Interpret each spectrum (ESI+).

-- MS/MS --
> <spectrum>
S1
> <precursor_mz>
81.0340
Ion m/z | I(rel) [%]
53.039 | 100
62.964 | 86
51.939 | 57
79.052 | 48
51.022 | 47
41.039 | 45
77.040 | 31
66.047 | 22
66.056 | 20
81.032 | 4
Losses from the precursor: CO to 53.039. Small ions: 53.039 C4H5+, 51.022 C4H3+, 41.039 C3H5+. Formula: undetermined. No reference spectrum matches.

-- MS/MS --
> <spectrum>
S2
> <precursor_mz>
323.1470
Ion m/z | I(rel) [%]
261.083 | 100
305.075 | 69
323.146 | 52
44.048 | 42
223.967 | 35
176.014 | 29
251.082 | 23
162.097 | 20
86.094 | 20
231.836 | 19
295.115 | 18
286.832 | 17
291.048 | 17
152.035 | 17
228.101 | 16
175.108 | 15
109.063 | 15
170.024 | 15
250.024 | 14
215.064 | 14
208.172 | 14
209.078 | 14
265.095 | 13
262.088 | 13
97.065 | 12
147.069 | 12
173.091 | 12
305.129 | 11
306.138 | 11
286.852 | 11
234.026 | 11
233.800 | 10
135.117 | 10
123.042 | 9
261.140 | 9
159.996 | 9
Ion formula probably C15H24NaO6+. The call may need more than this one scan. Some main peaks are unassigned, so the spectrum may be mixed.

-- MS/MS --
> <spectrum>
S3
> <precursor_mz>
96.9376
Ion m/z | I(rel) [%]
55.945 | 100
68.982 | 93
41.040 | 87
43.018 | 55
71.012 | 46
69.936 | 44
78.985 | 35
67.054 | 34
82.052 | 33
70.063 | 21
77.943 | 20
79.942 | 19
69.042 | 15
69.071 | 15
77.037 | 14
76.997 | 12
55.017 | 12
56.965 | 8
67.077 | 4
Formula: undetermined. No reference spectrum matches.

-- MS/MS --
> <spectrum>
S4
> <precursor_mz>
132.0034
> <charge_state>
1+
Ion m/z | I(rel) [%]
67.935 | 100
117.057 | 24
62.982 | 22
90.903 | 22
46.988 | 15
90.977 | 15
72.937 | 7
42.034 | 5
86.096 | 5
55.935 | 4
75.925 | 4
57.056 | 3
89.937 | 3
Likely inorganic or metal-containing ion. A better scan would help confirm this. Estimated probability 0.78.

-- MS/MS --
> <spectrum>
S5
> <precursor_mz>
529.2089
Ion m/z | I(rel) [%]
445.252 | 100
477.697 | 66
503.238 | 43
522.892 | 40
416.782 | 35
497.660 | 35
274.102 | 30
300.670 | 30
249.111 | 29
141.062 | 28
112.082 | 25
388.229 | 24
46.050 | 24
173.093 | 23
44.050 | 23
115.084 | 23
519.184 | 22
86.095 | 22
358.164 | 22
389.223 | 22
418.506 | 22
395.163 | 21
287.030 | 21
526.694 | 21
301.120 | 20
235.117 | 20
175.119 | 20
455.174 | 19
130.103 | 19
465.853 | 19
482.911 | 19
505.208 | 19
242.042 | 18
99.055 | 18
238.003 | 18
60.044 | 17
Small ions: 99.055 C4H7N2O+, 60.044 C2H6NO+, 44.050 C2H6N+. Formula: undetermined. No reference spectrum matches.

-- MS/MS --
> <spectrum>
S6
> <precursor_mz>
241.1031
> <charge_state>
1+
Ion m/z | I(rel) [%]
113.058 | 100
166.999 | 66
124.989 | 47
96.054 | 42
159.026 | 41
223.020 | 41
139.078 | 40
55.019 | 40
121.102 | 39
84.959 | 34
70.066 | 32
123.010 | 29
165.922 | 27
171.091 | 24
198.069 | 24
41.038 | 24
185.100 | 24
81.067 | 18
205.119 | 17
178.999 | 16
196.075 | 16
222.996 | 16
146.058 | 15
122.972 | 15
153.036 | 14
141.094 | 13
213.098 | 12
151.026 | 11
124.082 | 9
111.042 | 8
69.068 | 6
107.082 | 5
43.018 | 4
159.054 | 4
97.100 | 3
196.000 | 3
Small ions: 70.066 C4H8N+, 55.019 C3H3O+, 41.038 C3H5+. Possible markers: 70.066 (proline immonium). Formula: undetermined. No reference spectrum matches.

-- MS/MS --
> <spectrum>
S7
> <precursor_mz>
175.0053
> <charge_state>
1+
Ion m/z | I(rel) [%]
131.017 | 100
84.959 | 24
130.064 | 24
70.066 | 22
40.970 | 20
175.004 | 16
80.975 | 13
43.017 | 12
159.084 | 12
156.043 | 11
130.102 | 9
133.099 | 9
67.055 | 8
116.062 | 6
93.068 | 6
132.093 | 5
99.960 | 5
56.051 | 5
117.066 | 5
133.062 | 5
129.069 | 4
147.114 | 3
Losses from the precursor: CO2 to 131.017. Small ions: 67.055 C5H7+, 43.017 C2H3O+. Formula: undetermined. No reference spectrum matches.

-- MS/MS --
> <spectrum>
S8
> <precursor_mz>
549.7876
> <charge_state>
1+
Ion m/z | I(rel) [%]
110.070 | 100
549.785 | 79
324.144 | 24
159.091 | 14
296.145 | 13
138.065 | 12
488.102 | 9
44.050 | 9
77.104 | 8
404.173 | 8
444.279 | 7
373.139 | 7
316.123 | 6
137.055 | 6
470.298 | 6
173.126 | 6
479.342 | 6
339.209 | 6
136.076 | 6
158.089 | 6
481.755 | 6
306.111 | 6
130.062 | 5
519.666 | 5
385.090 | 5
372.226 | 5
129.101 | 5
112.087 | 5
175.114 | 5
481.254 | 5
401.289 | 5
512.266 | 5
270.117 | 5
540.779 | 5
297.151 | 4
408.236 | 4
Small ions: 159.091 C10H11N2+, 136.076 C8H10NO+, 112.087 C5H10N3+, 110.070 C5H8N3+, 44.050 C2H6N+. Possible markers: 110.070 (histidine immonium). Formula: undetermined. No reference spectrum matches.

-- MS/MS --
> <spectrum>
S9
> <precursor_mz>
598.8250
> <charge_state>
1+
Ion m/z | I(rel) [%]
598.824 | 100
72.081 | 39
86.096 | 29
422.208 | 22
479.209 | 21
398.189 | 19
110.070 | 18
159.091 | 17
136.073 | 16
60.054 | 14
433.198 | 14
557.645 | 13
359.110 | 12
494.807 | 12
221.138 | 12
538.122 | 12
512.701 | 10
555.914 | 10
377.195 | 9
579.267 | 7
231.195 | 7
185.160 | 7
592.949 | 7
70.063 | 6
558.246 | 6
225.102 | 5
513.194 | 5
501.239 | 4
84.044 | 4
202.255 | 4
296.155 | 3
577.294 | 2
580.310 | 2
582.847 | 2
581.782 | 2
Small ions: 159.091 C10H11N2+, 86.096 C5H12N+, 84.044 C4H6NO+, 72.081 C4H10N+. Possible markers: 159.091 (tryptophan immonium), 86.096 (leucine or isoleucine immonium). Formula: undetermined. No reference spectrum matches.

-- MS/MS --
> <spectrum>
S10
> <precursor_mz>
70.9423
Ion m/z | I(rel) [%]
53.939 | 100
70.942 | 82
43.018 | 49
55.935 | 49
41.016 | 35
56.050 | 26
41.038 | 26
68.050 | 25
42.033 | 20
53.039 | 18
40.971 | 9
Likely inorganic or metal-containing ion. Estimated probability 0.80.

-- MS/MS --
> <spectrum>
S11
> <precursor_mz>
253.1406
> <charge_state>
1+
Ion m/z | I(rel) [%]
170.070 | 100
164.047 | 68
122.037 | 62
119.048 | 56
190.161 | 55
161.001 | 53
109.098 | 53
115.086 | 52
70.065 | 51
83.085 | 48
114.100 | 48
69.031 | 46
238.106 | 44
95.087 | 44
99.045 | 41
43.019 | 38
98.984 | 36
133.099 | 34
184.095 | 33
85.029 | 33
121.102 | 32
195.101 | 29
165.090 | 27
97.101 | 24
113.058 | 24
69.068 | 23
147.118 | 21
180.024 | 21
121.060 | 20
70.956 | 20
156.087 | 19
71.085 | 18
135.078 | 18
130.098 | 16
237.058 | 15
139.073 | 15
Small ions: 115.086 C5H11N2O+, 99.045 C5H7O2+, 97.101 C7H13+, 83.085 C6H11+, 71.085 C5H11+, 70.065 C4H8N+. Possible markers: 70.065 (proline immonium). Formula: undetermined. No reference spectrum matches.

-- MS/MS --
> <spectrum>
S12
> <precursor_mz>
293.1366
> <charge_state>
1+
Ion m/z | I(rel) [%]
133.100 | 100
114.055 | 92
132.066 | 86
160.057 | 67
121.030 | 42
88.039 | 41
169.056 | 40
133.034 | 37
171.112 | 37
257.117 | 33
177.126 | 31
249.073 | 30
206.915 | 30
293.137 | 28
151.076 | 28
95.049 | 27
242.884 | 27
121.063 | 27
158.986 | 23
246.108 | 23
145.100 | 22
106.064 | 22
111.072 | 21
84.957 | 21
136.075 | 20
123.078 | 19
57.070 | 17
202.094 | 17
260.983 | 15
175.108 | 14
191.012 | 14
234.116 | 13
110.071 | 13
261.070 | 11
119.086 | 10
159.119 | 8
Losses from the precursor: 2 H2O to 257.117. Small ions: 145.100 C11H13+, 132.066 C5H10NO3+, 119.086 C9H11+, 114.055 C5H8NO2+, 110.071 C5H8N3+, 95.049 C6H7O+, 88.039 C3H6NO2+, 57.070 C4H9+. Formula: undetermined. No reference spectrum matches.

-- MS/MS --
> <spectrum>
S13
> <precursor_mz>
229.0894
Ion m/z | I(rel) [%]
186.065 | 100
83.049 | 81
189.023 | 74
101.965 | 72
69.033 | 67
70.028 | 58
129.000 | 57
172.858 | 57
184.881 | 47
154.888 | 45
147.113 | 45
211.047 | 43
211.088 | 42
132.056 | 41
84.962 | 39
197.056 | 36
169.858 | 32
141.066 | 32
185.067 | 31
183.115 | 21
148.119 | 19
Small ions: 83.049 C5H7O+, 70.028 C3H4NO+. Formula: undetermined. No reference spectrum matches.

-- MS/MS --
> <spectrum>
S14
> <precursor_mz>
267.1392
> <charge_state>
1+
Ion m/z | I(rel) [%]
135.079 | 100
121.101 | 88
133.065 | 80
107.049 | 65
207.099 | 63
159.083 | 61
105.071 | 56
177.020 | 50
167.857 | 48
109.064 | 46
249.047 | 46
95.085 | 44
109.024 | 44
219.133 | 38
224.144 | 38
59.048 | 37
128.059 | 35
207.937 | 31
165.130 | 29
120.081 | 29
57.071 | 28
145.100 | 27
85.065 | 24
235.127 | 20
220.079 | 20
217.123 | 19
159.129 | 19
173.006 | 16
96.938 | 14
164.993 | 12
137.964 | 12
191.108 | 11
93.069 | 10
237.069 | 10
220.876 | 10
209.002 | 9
Small ions: 145.100 C11H13+, 121.101 C9H13+, 120.081 C8H10N+, 107.049 C7H7O+, 95.085 C7H11+, 93.069 C7H9+, 85.065 C5H9O+. Possible markers: 120.081 (phenylalanine immonium). Formula: undetermined. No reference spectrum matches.

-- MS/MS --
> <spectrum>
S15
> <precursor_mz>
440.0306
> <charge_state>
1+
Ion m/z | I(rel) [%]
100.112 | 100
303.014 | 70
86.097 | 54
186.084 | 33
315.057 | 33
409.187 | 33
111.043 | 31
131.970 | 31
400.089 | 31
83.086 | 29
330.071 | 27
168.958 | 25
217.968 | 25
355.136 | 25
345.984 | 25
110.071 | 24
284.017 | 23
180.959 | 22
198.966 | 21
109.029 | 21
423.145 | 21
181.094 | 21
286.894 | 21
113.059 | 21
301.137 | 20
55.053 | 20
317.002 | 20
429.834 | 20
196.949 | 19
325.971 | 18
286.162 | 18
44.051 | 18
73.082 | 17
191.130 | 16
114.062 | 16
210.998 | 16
Small ions: 110.071 C5H8N3+, 109.029 C6H5O2+, 100.112 C6H14N+, 83.086 C6H11+. Possible markers: 110.071 (histidine immonium). Formula: undetermined. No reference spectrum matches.

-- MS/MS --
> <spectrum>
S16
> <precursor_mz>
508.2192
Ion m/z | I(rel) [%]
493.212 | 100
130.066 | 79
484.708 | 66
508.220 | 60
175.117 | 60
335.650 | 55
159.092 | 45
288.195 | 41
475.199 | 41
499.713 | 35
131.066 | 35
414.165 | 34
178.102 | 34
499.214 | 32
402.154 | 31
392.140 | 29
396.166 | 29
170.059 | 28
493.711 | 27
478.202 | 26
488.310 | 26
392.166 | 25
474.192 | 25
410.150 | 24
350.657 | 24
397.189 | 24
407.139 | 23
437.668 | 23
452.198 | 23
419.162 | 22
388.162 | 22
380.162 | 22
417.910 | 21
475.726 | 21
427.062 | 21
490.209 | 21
Losses from the precursor: H2O to 490.209. Small ions: 130.066 C9H8N+. Possible markers: 130.066 (indole methylene). Formula: undetermined. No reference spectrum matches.

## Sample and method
Sample origin: Homo sapiens
Acquired on: 6545 Q-TOF LC/MS
Project: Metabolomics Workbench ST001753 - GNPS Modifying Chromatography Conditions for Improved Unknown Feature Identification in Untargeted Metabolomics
